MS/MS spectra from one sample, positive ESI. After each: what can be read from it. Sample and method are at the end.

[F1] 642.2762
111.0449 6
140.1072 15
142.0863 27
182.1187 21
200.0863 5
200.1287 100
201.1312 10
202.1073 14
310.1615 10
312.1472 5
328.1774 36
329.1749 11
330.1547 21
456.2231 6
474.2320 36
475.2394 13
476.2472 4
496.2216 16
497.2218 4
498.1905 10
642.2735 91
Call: Precursor loses C6H10O4 to 496.2216. Candidate ion formulas, none certain: C30H44NO14+ (score 0.76, explains 93%). Under C30H44NO14+: fragment formulas: 497.2218 C28H33O8+, 496.2216 C24H34NO10+, 476.2472 C29H34NO5+, 474.2320 C29H32NO5+, 456.2231 C22H34NO9+, 330.1547 C15H24NO7+, 329.1749 C20H25O4+, 328.1774 C16H26NO6+, 312.1472 C15H22NO6+, 310.1615 C23H20N+, 202.1073 C9H16NO4+, 200.1287 C10H18NO3+, 182.1187 C10H16NO2+, 111.0449 C6H7O2+. Elutes at 214 s.

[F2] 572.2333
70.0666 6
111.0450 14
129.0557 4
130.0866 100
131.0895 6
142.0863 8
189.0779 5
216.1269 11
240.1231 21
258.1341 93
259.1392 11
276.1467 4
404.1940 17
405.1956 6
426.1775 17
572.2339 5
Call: Precursor loses C6H10O4 to 426.1775. Low-mass fragments fit 111.0450 C6H7O2+. Elutes at 208 s.

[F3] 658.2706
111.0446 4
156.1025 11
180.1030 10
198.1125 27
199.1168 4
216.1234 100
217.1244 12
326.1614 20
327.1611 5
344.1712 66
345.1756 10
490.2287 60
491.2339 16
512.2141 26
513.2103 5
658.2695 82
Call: Precursor loses C6H10O4 to 512.2141. Candidate ion formulas, none certain: C30H44NO15+ (score 0.55, explains 93%). Under C30H44NO15+: main product ions: 512.2141 C24H34NO11+, 490.2287 C22H36NO11+, 344.1712 C16H26NO7+, 327.1611 C20H23O4+, 326.1614 C16H24NO6+, 216.1234 C10H18NO4+, 198.1125 C10H16NO3+, 180.1030 C10H14NO2+, 156.1025 C8H14NO2+, 111.0446 C6H7O2+. Elutes at 198 s.

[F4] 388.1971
100.0784 4
127.0391 7 C6H7O3+
178.0712 7 C6H12NO5+
197.0814 6 C10H13O4+
198.1135 6 C10H16NO3+
208.0966 6
210.1138 5 C11H16NO3+
213.0744 9
227.0935 5 C11H15O5+
237.0767 6
245.1003 35
246.1034 5
255.0889 7 C12H15O6+
264.1220 10
282.1317 11
283.1159 5
292.1518 4
306.1395 7
324.1454 20 C16H22NO6+ (loss of C2H8O2)
352.1784 14 C18H26NO6+ (loss of 2 H2O)
370.1298 4
370.1866 100 C18H28NO7+ (loss of H2O)
371.1914 20
372.1985 5
386.1804 5
388.1964 25 C18H30NO8+ (precursor)
Call: Tentative composition C18H30NO8+. Elutes at 27 s.

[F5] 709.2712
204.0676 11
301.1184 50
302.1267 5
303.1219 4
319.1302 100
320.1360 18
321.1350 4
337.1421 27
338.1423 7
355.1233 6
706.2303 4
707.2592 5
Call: Tentative composition C32H46NaO16+. Another ion of the same compound would help confirm this. Elutes at 230 s.

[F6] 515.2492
103.0401 6 C4H7O3+
107.0862 7 C8H11+
121.1024 4 C9H13+
127.0404 13 C6H7O3+
133.1014 94 C10H13+
134.1046 15
135.0804 19 C9H11O+
137.0962 100 C9H13O+
138.1015 9
145.0502 15 C6H9O4+
147.1172 5 C11H15+
149.1326 30 C11H17+
163.1477 8
173.1340 15 C13H17+
191.1429 52 C13H19O+
192.1457 6
209.1551 14 C13H21O2+
Call: Ion C25H39O11+, likely [M+H]+ of C25H38O11; structure open. Elutes at 257 s.
Structure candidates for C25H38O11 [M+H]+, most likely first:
CC1=CC(=O)CC(C)(C)C1C=CC(C)OC1OC(COC(=O)CC(C)(O)CC(=O)O)C(O)C(O)C1O (in silico) 9%
CC1=CC(=O)CC(C)(C)C1C=CC(C)OC1OC(CO)C(O)C(OC(=O)CC(C)(O)CC(=O)O)C1O (in silico) 7%
none of these 84%

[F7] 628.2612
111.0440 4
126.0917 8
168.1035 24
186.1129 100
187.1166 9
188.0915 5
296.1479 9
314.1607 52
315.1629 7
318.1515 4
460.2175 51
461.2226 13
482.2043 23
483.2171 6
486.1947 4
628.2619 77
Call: Precursor loses C6H10O4 to 482.2043. Low-mass fragments fit 168.1035 C9H14NO2+. Elutes at 205 s.

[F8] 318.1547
97.0296 4 C5H5O2+
109.0307 6
124.0770 14 C7H10NO+
126.0923 17 C7H12NO+
127.0384 7
128.0699 6
129.0194 5 C5H5O4+
137.0157 4
138.0935 17
139.0930 5
140.1068 4 C8H14NO+
142.0839 5
154.0867 33 C8H12NO2+
155.0931 12
156.1024 91 C8H14NO2+
157.1071 15
168.1014 4
180.1036 5 C10H14NO2+
192.0899 4
200.1290 4 C10H18NO3+
201.0070 5
205.0965 4
210.1138 6 C11H16NO3+
228.1242 15 C11H18NO4+ (loss of C3H6O3)
300.1438 20
318.1563 100 C14H24NO7+ (precursor)
Call: Tentative composition C14H24NO7+. Elutes at 28 s.

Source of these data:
Source given for the study: food metagenome
Instrument: maXis
Study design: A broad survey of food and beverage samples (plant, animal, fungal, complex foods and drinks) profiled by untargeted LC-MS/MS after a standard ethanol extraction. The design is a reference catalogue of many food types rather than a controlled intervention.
Extract: ethanol-water (19:1)
Setting: solid material, frozen
Food category: food_source_plant
Method: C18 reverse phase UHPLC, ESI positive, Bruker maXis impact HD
Material: Fig_dried_uncooked
Title: GFOP - Food - Beverage - Data set 1
Keywords: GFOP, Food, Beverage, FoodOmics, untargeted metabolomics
